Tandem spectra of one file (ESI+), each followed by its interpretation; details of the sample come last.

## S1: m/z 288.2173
strong (>30%): 158.1174 [C8H16NO2+] 288.2169 [C15H30NO4+ precursor] 242.2109 [C14H28NO2+ loss of CH2O2] 114.0928 [C6H12NO+] 128.1433 [C8H18N+]
medium (5-30%): 90.9780 198.2239 [C13H28N+ loss of C2H2O4] 220.9377 196.2073 [C13H26N+ loss of C2H4O4] 202.1092 [C9H16NO4+ loss of C6H14] 243.2154
weak (<5%): 140.0697 [C7H10NO2+] 112.1131 [C7H14N+] 159.1227 226.8956 145.0512 81.0711 237.9101 123.1180 84.9611 245.1875 89.9225
-> Ion formula C15H30NO4+; adduct and structure open. Likely class: Carboxylic acids and derivatives. This scan alone may not settle the call. Retention time: 3.2 min.

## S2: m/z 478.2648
strong (>30%): 433.2066 [C18H34NaO10+ loss of C2H7N] 155.0723 [C8H11O3+] 478.2647 [C20H41NNaO10+ precursor]
medium (5-30%): 434.2107 389.1873 173.0828 [C8H13O4+] 217.1080 [C10H17O5+]
weak (<5%): 156.0756 83.0501 [C5H7O+] 473.0285 93.0262 250.0020 87.9220 117.9019
-> Tentative composition C20H41NNaO10+. Another ion of the same compound would help confirm this. Retention time: 2.9 min.

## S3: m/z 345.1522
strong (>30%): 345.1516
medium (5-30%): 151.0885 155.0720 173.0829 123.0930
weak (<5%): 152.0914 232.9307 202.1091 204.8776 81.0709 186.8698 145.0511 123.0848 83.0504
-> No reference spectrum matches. No formula scored well. Low-mass fragments fit 123.0930 C7H11N2+, 81.0709 C6H9+. Retention time: 3.2 min.

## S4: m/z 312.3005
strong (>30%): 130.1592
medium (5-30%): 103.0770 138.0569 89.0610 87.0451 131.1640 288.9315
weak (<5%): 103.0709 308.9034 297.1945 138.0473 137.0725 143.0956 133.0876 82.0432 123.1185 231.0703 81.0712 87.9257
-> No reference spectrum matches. Candidate ion formulas, none certain: C18H38N3O+ (38% of fragment height). Low-mass fragments fit 130.1592 C8H20N+, 89.0610 C4H9O2+, 87.0451 C4H7O2+. Retention time: 3.0 min.

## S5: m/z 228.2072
strong (>30%): 156.1382 [C9H18NO+ loss of C3H8N2] 183.1491 [C10H19N2O+ loss of C2H7N]
medium (5-30%): 157.1439 184.1528
weak (<5%): 163.9422
-> Tentative composition C12H26N3O+. Retention time: 3.0 min.

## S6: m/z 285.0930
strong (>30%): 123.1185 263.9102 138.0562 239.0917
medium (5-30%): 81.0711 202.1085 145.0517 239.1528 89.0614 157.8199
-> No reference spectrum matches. No formula scored well. Low-mass fragments fit 123.1185 C9H15+, 89.0614 C4H9O2+, 81.0711 C6H9+. Often a marker: 89.0614 (polyethylene glycol unit); isomers are possible. Retention time: 3.1 min.

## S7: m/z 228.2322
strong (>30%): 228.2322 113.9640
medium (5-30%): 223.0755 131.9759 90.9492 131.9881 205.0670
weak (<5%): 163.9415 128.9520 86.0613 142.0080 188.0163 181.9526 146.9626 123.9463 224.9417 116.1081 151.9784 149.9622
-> Tentative composition C14H30NO+. This scan alone may not settle the call. Much of the strong signal is not assigned to this ion. Retention time: 3.2 min.

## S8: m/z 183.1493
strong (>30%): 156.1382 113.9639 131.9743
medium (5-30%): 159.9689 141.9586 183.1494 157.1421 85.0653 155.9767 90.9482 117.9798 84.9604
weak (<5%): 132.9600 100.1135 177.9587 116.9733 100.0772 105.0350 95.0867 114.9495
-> Ion formula C10H19N2O+; adduct and structure open. This scan alone may not settle the call. Much of the strong signal is not assigned to this ion. Retention time: 3.1 min.

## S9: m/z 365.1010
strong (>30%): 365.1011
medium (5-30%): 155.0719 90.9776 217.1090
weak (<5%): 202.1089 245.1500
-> Tentative composition C19H18NaO6+. This scan alone may not settle the call. Retention time: 3.1 min.

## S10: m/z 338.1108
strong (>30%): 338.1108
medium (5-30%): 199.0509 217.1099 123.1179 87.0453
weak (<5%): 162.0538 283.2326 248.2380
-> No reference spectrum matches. No formula scored well. Low-mass fragments fit 123.1179 C9H15+, 87.0453 C4H7O2+. Retention time: 3.0 min.

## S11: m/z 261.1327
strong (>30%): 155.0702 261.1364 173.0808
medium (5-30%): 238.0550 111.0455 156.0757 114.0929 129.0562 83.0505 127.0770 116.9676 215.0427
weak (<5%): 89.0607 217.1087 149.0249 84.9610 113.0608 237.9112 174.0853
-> Probably not a sample metabolite as such: magnesium adduct ion, MgC12H19N3O2+. Retention time: 3.2 min.

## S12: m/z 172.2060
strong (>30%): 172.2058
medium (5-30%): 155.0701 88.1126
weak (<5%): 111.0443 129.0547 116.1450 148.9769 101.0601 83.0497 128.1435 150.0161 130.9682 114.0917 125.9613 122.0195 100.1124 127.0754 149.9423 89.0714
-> Tentative composition C11H26N+. This spectrum alone may not be enough to confirm it. Retention time: 3.2 min.

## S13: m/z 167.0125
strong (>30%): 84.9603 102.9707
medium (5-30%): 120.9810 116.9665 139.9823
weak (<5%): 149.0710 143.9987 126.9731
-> Reads as inorganic or metal-containing ion. Retention time: 3.1 min.

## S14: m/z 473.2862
strong (>30%): 102.0928 [C5H12NO+] 473.2842 [C23H41N2O8+ precursor]
medium (5-30%): 123.1171 [C9H15+] 81.0712 [C6H9+] 84.0819 [C5H10N+]
weak (<5%): 89.0607 [C4H9O2+] 103.0765 133.0867 104.9607 125.0972 128.1081 134.0024 100.0696 78.9613
-> Tentative composition C23H41N2O8+. Retention time: 3.2 min.

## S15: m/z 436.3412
strong (>30%): 149.0233 [C8H5O3+]
medium (5-30%): 155.0725 [C8H11O3+] 167.0360 [C8H7O4+] 156.0747 140.0696 157.0785 217.1104 111.0454 [C6H7O2+] 430.6791 150.0281 375.3747 426.1170 341.4247 167.0221
weak (<5%): 83.0505 [C5H7O+] 129.0317
-> Ion C26H46NO4+, likely [M+NH4]+ of C26H42O4; structure open. Likely class: Benzene and substituted derivatives. This scan alone may not settle the call. Retention time: 3.0 min.
Ranked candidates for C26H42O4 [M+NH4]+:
- Dinonyl phthalate, CCCCCCCCCOC(=O)c1ccccc1C(=O)OCCCCCCCCC: 0.07
- dinonan-2-yl benzene-1,3-dicarboxylate, CCCCCCCC(C)OC(=O)c1cccc(C(=O)OC(C)CCCCCCC)c1: 0.03
- none of these: 0.90

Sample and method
Organism: Homo sapiens
Acquired on: Q Exactive
Preparation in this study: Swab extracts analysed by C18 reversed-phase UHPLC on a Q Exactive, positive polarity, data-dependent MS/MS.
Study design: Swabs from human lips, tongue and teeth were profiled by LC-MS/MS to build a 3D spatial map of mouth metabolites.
Material: mouth swab
Method: C18 RP-UHPLC, Q Exactive, positive mode
Dataset: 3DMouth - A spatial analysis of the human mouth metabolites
